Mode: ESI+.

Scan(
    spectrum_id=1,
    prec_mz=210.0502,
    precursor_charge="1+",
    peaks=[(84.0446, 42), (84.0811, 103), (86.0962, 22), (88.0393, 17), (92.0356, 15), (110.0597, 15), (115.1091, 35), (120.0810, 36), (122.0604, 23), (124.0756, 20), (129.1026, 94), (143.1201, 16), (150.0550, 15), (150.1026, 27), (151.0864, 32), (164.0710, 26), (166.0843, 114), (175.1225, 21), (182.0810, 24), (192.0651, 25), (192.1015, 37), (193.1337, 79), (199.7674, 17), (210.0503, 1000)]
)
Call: Fragments with one fitting formula: 88.0393 C3H6NO2+, 84.0446 C4H6NO+. No confident formula. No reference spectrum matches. Eluted at 0.6 min.

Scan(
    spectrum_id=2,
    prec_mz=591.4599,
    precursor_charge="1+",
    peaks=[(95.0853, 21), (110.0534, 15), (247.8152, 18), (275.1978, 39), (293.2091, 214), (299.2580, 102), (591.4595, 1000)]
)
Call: Ion formula probably C34H64NaO6+. (p = 0.71). Eluted at 6.5 min.
Ranked candidates for C34H64O6 [M+Na]+: 4,7-di(nonanoyloxy)heptyl nonanoate, CCCCCCCCC(=O)OCCCC(CCCOC(=O)CCCCCCCC)OC(=O)CCCCCCCC 0.43; something else 0.57
Peaks: 591.4595 = C34H64NaO6+ (precursor); 299.2580 = C18H35O3+; 293.2091 = C16H30NaO3+; 275.1978 = C16H28NaO2+; 95.0853 = C7H11+

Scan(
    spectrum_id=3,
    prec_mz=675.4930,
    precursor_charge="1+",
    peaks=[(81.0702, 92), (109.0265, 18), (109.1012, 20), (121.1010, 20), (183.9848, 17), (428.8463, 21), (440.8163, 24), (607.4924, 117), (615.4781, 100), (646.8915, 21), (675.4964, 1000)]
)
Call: Fragments with one fitting formula: 121.1010 C9H13+, 109.1012 C8H13+, 81.0702 C6H9+. No confident formula. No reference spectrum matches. Eluted at 7.5 min.

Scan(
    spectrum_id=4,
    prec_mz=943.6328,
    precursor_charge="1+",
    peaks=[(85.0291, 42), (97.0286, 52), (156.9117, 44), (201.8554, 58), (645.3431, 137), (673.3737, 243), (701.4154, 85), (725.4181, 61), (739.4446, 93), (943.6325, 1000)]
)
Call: Fragments with one fitting formula: 97.0286 C5H5O2+, 85.0291 C4H5O2+. No confident formula. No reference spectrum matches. Eluted at 7.5 min.

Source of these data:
Sample origin: Bacillus subtilis
Acquired on: Q Exactive
Study design: Bacillus subtilis variants recovered before (pre-ST) and after (post-ST) coculture with the soil fungus Setophoma terrestris were profiled by LC-MS/MS. The study asks how the metabolome changed, notably lipopeptides, and what drives the gain of antifungal activity. Many runs here (Bsub4_N) are bioactivity-guided fractions.
Dataset: Bacillus-Fungus interaction IV
